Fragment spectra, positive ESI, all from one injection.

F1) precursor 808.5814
strong (>30%): 808.5841 [precursor] 751.5804 750.5749 750.5146 749.5085 [C43H74O8P+ loss of C3H9N] 627.5861 626.5840 626.5198 625.5195 184.0725 [C5H15NO4P+] 146.9818
medium (5-30%): 604.5386 603.5433 207.9969
What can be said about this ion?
Tentative composition C46H83NO8P+. Observed at 8.2 min.

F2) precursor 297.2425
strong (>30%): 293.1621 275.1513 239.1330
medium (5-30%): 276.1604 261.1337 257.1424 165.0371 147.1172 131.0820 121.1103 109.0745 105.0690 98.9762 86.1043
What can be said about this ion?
The ion is C18H33O3+. This scan alone may not settle the call. Much of the strong signal is not assigned to this ion. Observed at 7.0 min.

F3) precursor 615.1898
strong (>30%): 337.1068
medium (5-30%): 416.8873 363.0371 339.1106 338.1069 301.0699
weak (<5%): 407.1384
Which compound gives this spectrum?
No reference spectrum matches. No confident formula. Observed at 2.6 min.

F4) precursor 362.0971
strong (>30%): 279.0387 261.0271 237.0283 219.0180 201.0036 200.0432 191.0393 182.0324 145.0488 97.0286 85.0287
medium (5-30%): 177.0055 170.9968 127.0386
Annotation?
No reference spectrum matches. No confident formula. Mass differences fit C6H10O5 to 200.0432. Small ions: 97.0286 C5H5O2+, 85.0287 C4H5O2+. Observed at 0.4 min.

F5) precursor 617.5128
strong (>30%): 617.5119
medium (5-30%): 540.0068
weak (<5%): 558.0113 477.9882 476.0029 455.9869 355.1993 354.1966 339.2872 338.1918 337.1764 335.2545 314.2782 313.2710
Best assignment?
The ion is C37H70NaO5+. This scan alone may not settle the call. Observed at 8.5 min.

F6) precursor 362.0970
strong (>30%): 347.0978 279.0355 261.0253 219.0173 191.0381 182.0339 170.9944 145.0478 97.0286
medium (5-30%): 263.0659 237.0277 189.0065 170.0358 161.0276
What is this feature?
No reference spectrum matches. No confident formula. Mass differences fit C6H12O6 to 182.0339. Small ions: 97.0286 C5H5O2+. Observed at 0.9 min.

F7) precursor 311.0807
strong (>30%): 156.0759 [C6H10N3O2+ loss of C6H5NO2S] 108.0439 [C6H6NO+]
medium (5-30%): 311.0806 [precursor] 245.1027 [C12H13N4O2+ loss of H2O2S] 230.0780 218.0218 [C6H8N3O4S+ loss of C6H7N] 173.0575 [C9H7N3O+•] 157.0779 156.0110 [C6H6NO2S+ loss of C6H9N3O2] 155.0667 154.0606 [C6H8N3O2+ loss of C6H7NO2S] 141.0533 92.0491 [C6H6N+]
Which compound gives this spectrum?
Likely Sulfadimethoxine, COc1cc(NS(=O)(=O)c2ccc(N)cc2)nc(OC)n1 (C12H14N4O4S, [M+H]+). Class: Benzene and substituted derivatives. Observed at 3.9 min.
Chance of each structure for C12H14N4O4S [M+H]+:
- 0.78 Sulfadimethoxine, COc1cc(NS(=O)(=O)c2ccc(N)cc2)nc(OC)n1
- 0.09 sulphamoprine, COc1cc(OC)nc(NS(=O)(=O)c2ccc(N)cc2)n1
- 0.05 Sulfadoxine, COc1ncnc(NS(=O)(=O)c2ccc(N)cc2)c1OC
- 0.08 other

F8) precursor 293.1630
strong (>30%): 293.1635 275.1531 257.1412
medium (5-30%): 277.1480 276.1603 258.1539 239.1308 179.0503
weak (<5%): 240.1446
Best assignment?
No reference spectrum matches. No confident formula. Mass differences fit H2O to 275.1531, 2 H2O to 257.1412, 3 H2O to 239.1308. Observed at 7.1 min.

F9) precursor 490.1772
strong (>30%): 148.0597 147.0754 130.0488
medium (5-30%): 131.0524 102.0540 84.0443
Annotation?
Probably not a sample metabolite as such: magnesium adduct ion, MgC17H30N4O11+. Observed at 0.3 min.

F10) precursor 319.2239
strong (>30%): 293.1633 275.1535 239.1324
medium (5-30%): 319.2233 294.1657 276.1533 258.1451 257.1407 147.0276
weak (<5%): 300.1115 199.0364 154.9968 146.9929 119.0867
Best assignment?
The ion is C18H32NaO3+. This ion alone may not settle the call. Much of the strong signal is not assigned to this ion. Observed at 7.0 min.

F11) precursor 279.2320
strong (>30%): 109.1001 95.0850 [C7H11+ loss of C11H20O2]
medium (5-30%): 147.1168 [C11H15+ loss of C7H16O2] 145.1015 [C11H13+ loss of C7H18O2] 133.1016 [C10H13+ loss of C8H18O2] 131.0874 123.1165 [C9H15+ loss of C9H16O2] 121.1018 [C9H13+ loss of C9H18O2] 119.0835 107.0854 [C8H11+ loss of C10H20O2] 105.0705 [C8H9+ loss of C10H22O2] 96.0872 93.0711 81.0676
What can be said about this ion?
Likely the lipid FA 18:3 (C18H30O2, [M+H]+). Observed at 7.7 min.

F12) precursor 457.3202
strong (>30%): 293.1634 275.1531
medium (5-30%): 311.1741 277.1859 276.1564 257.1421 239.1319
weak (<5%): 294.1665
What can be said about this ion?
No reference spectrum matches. Formula candidates: C23H45N4O3S+, score 0.13. Observed at 7.0 min.

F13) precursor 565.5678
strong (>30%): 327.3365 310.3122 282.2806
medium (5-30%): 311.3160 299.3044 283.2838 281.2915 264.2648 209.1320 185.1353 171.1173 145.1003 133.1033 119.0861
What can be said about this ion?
Tentative composition C36H73N2O2+. Observed at 9.2 min.

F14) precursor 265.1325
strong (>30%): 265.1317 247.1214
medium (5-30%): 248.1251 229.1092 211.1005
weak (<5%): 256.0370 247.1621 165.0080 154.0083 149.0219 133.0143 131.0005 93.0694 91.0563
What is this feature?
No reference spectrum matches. No confident formula. Mass differences fit H2O to 247.1214, 3 H2O to 211.1005. Observed at 6.1 min.

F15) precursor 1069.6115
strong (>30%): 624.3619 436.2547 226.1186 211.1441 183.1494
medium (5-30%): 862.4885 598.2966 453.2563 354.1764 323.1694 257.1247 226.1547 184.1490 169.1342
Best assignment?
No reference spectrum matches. No confident formula. Small ions: 169.1342 C9H17N2O+. Observed at 5.3 min.

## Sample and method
Sample origin: Homo sapiens
Instrument: maXis
Study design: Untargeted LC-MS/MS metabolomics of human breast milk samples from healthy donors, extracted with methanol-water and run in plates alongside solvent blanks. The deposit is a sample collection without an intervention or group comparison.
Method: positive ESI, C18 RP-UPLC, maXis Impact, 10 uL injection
Clinical group: healthy
Material: breast milk
Extract: methanol-water (4:1)
